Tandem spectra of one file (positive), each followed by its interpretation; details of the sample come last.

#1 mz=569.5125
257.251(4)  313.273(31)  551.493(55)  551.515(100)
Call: Composition C35H69O5+; not identified further. Some main peaks are unassigned, so the spectrum may be mixed. RT = 8.0 min

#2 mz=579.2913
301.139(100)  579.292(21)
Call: Best ion formula, uncertain: C32H44NaO8+. A better scan would help confirm this. RT = 8.0 min.
Assigned peaks: 301.139 = C16H22NaO4+ | 579.292 = precursor

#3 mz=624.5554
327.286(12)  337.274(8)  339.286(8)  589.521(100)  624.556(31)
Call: Composition C38H74NO5+; not identified further. A better scan would help confirm this. RT = 7.9 min

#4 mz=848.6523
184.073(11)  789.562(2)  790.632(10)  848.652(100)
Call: Best ion formula, uncertain: C50H91NO7P+. RT = 8.0 min

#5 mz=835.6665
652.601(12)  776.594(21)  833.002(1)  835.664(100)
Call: Probably SM 42:2;O2, C47H93N2O6P, as [M+Na]+. RT = 8.0 min.
Assigned peaks: 776.594 = C44H84NNaO6P+ (loss of C3H9N) | 835.664 = precursor

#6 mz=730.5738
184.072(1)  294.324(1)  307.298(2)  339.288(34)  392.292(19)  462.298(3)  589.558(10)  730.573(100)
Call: Tentatively the lipid PE O-36:2 (C41H80NO7P, [M+H]+). RT = 7.8 min.
Assigned peaks: 307.298 = C21H39O+ | 339.288 = C21H39O3+ | 392.292 = C20H43NO4P+ | 462.298 = C23H45NO6P+ | 730.573 = precursor

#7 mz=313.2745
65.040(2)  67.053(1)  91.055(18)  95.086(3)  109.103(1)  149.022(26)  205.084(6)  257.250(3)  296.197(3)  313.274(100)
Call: Small ions: 95.086 C7H11+, 91.055 C7H7+. Commonly read as 91.055 (benzyl or tropylium), though other structures fit. RT = 8.0 min

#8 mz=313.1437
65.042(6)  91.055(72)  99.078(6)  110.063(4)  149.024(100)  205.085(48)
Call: Likely Benzyl butyl phthalate, CCCCOC(=O)c1ccccc1C(=O)OCc1ccccc1 or a close isomer (C19H20O4, [M+H]+). A better scan would help confirm this. RT = 7.8 min.
Assigned peaks: 149.024 = C8H5O3+ | 205.085 = C12H13O3+
Candidates for C19H20O4 [M+H]+, with the chance of each: Benzyl butyl phthalate, CCCCOC(=O)c1ccccc1C(=O)OCc1ccccc1: 80% | something else: 20%

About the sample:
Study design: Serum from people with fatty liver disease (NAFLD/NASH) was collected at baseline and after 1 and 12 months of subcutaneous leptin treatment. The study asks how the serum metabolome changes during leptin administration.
Run type: pooled QC
Method: positive mode QTOF
Data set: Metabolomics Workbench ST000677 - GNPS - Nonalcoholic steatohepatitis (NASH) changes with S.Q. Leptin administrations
